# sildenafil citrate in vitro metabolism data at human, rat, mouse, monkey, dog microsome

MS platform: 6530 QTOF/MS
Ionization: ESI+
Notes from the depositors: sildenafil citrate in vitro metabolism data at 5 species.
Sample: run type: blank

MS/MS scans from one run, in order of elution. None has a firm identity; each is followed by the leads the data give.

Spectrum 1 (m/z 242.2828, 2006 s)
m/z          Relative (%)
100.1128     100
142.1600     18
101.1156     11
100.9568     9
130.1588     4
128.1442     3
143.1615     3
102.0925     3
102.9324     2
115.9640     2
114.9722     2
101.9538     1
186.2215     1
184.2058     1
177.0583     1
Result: No formula scored well. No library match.

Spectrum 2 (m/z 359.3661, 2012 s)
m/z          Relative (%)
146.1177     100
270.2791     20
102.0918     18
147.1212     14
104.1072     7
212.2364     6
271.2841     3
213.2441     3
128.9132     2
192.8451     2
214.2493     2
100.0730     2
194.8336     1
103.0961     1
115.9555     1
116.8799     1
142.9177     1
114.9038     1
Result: Candidate ion formulas, none certain: C21H47N2O2+ (37% of fragment height). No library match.

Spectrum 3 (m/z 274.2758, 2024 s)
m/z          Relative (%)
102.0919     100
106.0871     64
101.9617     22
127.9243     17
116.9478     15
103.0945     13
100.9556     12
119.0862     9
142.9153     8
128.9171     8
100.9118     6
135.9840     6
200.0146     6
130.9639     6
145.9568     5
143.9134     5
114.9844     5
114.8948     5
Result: Ion formula probably C16H36NO2+.
Chance of each structure for C16H32O2 [M+NH4]+: 30% Palmitic acid, CCCCCCCCCCCCCCCC(=O)O; 70% none of these
Peak formulas, by exact mass: 102.0919: C5H12NO+; 106.0871: C4H12NO2+

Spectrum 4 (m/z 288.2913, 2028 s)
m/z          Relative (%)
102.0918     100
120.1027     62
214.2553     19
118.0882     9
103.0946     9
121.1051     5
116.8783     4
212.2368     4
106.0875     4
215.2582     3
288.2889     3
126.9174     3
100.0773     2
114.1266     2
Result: C17H38NO2+; most likely C17H37NO2 as [M+H]+. No structure assigned. A better scan would help confirm this.
Chance of each structure for C17H34O2 [M+NH4]+: 19% Methyl hexadecanoate, CCCCCCCCCCCCCCCC(=O)OC; 11% FA 17:0, CCCCCCCCCCCCCCCCC(=O)O; 70% none of these
Peak formulas, by exact mass: 102.0918: C5H12NO+; 120.1027: C5H14NO2+; 288.2889: C17H38NO2+ (precursor)

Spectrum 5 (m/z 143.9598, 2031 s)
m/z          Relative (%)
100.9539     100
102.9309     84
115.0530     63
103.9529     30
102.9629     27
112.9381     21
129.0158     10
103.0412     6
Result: Reads as inorganic or metal-containing ion.

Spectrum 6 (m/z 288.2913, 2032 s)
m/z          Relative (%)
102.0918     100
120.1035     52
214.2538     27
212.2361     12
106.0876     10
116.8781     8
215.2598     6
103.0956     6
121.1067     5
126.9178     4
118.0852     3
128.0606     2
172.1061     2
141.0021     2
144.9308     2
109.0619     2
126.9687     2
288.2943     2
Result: C17H38NO2+; most likely C17H37NO2 as [M+H]+. No structure assigned. A better scan would help confirm this.
Chance of each structure for C17H34O2 [M+NH4]+: 19% Methyl hexadecanoate, CCCCCCCCCCCCCCCC(=O)OC; 11% FA 17:0, CCCCCCCCCCCCCCCCC(=O)O; 70% none of these
Peak formulas, by exact mass: 102.0918: C5H12NO+; 106.0876: C4H12NO2+; 214.2538: C14H32N+ loss of C3H6O2

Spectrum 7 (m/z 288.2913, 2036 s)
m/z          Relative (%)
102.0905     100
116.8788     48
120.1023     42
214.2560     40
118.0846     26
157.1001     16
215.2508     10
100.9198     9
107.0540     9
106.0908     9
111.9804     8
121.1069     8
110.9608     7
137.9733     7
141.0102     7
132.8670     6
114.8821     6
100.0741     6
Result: Ion formula probably C17H38NO2+.

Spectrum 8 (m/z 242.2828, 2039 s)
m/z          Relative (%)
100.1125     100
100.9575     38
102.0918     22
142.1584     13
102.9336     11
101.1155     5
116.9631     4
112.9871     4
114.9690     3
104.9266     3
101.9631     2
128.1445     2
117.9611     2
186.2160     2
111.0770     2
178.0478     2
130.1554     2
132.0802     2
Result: No formula scored well. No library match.

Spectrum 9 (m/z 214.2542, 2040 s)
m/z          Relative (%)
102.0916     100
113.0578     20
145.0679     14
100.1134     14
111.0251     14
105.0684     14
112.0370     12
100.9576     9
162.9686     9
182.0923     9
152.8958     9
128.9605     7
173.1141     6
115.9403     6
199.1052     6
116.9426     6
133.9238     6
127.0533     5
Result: Ion formula probably C14H32N+. Much of the strong signal is not assigned to this ion.

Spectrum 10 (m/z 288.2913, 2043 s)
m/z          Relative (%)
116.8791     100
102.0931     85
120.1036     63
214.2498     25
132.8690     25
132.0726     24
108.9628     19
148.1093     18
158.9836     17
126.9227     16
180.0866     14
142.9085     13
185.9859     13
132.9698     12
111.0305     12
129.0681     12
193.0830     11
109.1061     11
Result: Ion formula probably C17H38NO2+. Much of the strong signal is not assigned to this ion.

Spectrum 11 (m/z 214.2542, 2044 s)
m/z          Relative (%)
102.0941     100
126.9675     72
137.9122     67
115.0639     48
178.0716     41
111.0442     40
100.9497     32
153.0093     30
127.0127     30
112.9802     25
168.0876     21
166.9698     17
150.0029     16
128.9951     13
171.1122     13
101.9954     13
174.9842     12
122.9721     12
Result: Ion formula probably C14H32N+. A better scan would help confirm this. Much of the strong signal is not assigned to this ion.

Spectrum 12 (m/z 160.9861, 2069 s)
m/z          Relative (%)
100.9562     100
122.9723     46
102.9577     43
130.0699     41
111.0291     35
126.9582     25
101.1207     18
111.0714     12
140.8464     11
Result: Reads as inorganic or metal-containing ion.

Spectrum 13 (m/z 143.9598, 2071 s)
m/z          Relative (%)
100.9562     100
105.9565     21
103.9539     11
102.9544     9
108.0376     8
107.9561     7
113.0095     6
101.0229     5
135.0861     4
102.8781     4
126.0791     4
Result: Reads as inorganic or metal-containing ion. A better scan would help confirm this.

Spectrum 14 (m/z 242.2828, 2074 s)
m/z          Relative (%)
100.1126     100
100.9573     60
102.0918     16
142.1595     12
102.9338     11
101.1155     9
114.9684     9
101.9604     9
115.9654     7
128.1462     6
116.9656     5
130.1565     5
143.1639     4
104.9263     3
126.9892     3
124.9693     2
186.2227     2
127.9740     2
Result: No formula scored well. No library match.

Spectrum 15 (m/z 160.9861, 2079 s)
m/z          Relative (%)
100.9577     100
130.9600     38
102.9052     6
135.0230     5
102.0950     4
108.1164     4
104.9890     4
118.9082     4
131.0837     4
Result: Reads as inorganic or metal-containing ion.

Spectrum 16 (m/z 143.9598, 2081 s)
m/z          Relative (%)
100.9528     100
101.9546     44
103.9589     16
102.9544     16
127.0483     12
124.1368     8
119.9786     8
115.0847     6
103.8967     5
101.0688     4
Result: Reads as inorganic or metal-containing ion.

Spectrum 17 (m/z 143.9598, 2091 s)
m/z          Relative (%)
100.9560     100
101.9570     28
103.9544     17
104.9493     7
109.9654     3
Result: Reads as inorganic or metal-containing ion.

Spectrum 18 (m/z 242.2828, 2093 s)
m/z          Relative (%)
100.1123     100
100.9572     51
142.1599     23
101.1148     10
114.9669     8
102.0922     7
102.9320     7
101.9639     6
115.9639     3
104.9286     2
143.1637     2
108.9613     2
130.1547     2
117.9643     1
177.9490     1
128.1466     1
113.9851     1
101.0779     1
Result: No formula scored well. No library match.

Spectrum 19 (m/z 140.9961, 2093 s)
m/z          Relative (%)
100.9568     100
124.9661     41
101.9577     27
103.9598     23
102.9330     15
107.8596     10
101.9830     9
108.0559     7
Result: Reads as inorganic or metal-containing ion.

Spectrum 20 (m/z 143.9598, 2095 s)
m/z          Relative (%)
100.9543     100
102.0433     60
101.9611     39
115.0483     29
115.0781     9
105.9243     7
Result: Reads as inorganic or metal-containing ion. A better scan would help confirm this.

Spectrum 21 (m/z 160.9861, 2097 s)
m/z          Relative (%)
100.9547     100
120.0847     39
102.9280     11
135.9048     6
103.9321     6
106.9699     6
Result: Reads as inorganic or metal-containing ion.

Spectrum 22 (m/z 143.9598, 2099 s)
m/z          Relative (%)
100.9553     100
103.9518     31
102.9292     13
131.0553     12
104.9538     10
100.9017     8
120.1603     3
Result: Reads as inorganic or metal-containing ion.

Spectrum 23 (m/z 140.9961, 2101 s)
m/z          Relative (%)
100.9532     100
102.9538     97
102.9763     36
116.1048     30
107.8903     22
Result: Reads as inorganic or metal-containing ion.

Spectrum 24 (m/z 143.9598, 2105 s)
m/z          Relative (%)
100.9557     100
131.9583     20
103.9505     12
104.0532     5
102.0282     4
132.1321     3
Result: Reads as inorganic or metal-containing ion.

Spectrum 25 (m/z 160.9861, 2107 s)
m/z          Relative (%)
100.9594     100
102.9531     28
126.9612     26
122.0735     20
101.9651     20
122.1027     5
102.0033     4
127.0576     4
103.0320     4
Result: Reads as inorganic or metal-containing ion.
